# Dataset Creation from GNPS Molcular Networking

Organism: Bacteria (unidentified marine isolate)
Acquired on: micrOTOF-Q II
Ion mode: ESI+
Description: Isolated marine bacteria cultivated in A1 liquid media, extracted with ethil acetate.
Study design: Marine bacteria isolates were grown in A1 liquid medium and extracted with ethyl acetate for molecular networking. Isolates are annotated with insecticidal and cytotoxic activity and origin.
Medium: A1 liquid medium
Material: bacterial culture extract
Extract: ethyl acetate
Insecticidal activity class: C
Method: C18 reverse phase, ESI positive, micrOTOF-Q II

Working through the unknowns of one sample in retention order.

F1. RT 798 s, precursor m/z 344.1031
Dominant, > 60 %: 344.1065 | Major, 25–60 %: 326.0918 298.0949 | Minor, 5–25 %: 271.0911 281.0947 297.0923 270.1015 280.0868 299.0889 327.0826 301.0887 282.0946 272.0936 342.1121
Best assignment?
Losses from the precursor: H2O to 326.0918, CH2O2 to 298.0949, CH2O2 + H2O to 280.0868, C2H2O3 to 270.1015.

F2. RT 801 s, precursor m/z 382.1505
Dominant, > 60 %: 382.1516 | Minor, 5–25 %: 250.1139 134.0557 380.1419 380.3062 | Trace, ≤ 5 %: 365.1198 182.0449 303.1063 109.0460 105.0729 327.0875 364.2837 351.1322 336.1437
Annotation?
Losses from the precursor: NH3 to 365.1198, CH2O2 to 336.1437.

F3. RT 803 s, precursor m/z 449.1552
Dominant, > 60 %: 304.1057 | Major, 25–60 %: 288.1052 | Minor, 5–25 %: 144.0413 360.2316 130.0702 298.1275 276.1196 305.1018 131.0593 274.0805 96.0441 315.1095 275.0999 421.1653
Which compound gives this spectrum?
Formula candidates: C21H25N2O9+, score 0.10.

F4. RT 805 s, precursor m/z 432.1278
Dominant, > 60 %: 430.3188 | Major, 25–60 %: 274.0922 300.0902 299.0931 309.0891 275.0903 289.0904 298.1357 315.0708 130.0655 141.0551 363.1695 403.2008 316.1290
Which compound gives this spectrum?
Not annotated.

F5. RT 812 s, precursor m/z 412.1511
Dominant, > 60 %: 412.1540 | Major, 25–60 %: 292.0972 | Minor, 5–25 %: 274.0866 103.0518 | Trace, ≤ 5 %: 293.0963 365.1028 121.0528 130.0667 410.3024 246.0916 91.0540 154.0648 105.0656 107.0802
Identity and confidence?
Formula candidates: C21H22N3O6+, score 0.28.

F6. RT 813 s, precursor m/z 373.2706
Dominant, > 60 %: 355.2632 [C24H35O2+ loss of H2O] | Major, 25–60 %: 356.2673 | Minor, 5–25 %: 373.2720 [C24H37O3+ (precursor)] 337.2565 105.0659 130.0641 119.0820 107.0793 | Trace, ≤ 5 %: 313.2142 91.0483 103.0505 145.1021 117.0688 131.0732
Best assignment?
Ion formula probably C24H37O3+. Likely class: Steroids and steroid derivatives.

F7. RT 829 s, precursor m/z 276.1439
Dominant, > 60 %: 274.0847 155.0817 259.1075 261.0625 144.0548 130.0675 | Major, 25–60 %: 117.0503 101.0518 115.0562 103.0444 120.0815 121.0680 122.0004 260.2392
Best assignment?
Unknown.

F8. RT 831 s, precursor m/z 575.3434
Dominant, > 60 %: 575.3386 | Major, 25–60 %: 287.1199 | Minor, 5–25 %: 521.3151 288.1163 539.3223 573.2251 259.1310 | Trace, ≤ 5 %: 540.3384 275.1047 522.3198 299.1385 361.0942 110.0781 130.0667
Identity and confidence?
Losses from the precursor: 2 H2O to 539.3223.

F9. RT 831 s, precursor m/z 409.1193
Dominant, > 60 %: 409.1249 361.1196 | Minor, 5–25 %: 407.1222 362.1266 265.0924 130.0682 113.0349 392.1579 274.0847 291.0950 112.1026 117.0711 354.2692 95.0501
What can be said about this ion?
Formula candidates: C17H21N4O6S+, score 0.10.

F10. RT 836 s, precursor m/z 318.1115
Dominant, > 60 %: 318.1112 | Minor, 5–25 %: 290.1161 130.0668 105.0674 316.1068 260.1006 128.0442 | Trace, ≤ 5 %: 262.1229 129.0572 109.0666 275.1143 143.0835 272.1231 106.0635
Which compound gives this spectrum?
Losses from the precursor: CO to 290.1161.

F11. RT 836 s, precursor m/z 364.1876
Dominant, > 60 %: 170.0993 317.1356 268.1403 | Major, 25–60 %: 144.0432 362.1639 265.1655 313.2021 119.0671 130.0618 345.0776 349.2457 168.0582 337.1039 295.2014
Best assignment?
Unknown.

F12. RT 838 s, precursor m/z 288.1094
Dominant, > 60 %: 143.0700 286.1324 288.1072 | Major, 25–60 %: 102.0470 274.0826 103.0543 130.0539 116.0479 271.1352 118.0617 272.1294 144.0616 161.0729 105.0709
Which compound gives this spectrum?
Unknown.

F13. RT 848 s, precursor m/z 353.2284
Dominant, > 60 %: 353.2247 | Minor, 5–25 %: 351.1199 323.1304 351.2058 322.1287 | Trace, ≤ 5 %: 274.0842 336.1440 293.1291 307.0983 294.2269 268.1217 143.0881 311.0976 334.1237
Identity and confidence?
The ion is C18H34NaO5+. Another ion of the same compound would help confirm this.

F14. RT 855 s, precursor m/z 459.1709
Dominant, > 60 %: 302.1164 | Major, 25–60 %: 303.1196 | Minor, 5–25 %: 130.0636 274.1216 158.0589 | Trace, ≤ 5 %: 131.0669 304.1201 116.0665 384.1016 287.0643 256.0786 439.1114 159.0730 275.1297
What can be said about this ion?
Formula candidates: C22H27N4O5S+, score 0.24.

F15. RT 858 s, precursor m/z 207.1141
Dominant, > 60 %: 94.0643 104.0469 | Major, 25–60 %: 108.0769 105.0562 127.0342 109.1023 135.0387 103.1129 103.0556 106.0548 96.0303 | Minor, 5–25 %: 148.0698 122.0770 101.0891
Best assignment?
By mass alone: 109.1023 C8H13+, 103.1129 C6H15O+.

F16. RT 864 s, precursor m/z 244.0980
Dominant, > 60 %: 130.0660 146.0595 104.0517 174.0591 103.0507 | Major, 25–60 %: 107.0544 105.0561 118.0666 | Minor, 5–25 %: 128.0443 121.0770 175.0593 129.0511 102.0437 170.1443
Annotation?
Ion C14H14NO3+, likely [M+H]+ of C14H13NO3; structure open. Much of the strong signal is not assigned to this ion.

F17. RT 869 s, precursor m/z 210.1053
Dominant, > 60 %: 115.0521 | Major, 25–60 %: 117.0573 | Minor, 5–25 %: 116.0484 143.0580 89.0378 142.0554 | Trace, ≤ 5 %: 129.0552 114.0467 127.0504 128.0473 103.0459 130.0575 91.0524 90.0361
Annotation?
Formula candidates: C10H16N3S+, score 0.18.

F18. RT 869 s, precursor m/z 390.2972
Dominant, > 60 %: 354.2766 [C24H36NO+ loss of 2 H2O] | Major, 25–60 %: 337.2468 | Minor, 5–25 %: 355.2728 371.2563 319.2384 [C24H31+ loss of H9NO3] 353.2562 107.0812 105.0684 [C8H9+] 338.2573 109.0976 119.0926 372.2945 321.2285 272.1776
Annotation?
Ion formula probably C24H40NO3+.
Structure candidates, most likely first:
- 0.15 CC(CCC(N)=O)C1CCC2C3C(O)CC4CC(O)CCC4(C)C3CC(O)C12C as [M+H-H2O]+
- 0.08 CC(CCC(N)=O)C1CCC2C3C(=O)CC4CC(O)CCC4(C)C3CCC12C as [M+H]+
- 0.77 not listed

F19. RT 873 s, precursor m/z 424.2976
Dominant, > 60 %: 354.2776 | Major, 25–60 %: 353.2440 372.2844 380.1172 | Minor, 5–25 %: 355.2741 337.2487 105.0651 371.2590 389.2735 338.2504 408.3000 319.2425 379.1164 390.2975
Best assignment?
Formula candidates: C26H38N3O2+, score 0.10.

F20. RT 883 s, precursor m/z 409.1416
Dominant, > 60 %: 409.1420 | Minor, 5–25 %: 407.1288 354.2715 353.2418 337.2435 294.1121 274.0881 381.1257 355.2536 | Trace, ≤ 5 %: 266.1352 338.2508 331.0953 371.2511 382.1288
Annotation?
Losses from the precursor: HCN to 382.1288, C6H6 to 331.0953.

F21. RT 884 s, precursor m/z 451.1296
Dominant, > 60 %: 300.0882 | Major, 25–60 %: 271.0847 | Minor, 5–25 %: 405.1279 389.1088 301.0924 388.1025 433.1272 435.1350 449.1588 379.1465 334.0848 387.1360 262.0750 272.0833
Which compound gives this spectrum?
Formula candidates: C27H19N2O5+, score 0.18.

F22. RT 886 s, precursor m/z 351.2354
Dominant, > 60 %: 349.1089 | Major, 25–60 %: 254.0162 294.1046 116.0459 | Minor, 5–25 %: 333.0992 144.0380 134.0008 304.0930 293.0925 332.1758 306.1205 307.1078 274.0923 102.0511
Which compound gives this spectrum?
Unknown.

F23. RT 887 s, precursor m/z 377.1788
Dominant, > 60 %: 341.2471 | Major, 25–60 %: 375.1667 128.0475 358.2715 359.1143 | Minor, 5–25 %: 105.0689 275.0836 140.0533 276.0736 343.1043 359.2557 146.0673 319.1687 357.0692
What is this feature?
Not annotated.

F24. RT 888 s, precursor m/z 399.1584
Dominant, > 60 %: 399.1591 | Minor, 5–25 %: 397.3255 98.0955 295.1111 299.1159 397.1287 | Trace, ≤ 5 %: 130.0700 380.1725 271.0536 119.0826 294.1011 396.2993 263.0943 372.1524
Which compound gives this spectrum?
By mass alone: 98.0955 C6H12N+.

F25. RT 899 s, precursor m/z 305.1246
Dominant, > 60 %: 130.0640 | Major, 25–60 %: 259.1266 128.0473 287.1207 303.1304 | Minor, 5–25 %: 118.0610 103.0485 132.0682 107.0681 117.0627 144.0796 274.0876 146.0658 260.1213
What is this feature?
By mass alone: 107.0681 C4H11O3+.

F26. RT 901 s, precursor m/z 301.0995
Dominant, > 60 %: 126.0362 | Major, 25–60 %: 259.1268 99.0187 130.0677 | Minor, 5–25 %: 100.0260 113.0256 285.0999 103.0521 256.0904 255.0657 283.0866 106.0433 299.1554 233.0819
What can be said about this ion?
Losses from the precursor: H2O to 283.0866.

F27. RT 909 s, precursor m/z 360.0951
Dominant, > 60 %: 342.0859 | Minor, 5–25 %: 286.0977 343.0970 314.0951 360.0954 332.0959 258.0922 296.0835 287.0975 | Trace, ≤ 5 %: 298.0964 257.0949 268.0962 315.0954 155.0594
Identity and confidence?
Losses from the precursor: CO to 332.0959. Formula candidates: C15H17F3N3O2S+, score 0.54; C17H15FN3O5+, score 0.44. If right, neutral C15H16F3N3O2S, [M+H]+. If C15H17F3N3O2S+: peaks explained: 342.0859 C15H15F3N3OS+, 315.0954 C14H17F2N2O2S+, 314.0951 C14H15F3N3S+, 296.0835 C13H15FN3O2S+, 287.0975 C13H14F3N2O2+.

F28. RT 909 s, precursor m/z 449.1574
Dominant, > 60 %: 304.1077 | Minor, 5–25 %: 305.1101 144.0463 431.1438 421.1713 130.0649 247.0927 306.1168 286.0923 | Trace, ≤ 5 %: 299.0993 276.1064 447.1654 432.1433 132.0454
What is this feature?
Formula candidates: C22H29N2O4S2+, score 0.09.

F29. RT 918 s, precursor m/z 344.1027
Dominant, > 60 %: 344.1028 271.0906 298.0989 [C19H12N3O+ loss of CH2O2] | Major, 25–60 %: 316.1069 [C19H14N3O2+ loss of CO] 326.0872 [C20H12N3O2+ loss of H2O] | Minor, 5–25 %: 255.0859 270.1017 [C18H12N3+ loss of C2H2O3] 280.0852 [C19H10N3+ loss of CH2O2 + H2O] 299.1041 256.0983 105.0658 327.0826 297.0921 342.0966
Best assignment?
Ion formula probably C20H14N3O3+.
